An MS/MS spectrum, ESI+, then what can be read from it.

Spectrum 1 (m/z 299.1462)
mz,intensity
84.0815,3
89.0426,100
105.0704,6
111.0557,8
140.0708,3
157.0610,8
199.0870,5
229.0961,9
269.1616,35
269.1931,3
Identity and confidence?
Small ions: 105.0704 C8H9+. No confident formula. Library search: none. RT = 4.3 min

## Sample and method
Sample origin: Mus musculus
Mass spectrometer: Q Exactive
Preparation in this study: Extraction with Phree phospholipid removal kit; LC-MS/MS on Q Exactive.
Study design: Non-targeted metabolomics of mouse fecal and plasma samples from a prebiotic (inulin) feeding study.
Sample: extract: Phree phospholipid removal kit; treatment: inulin prebiotic; material: feces
Project: Plasma and Fecal Samples
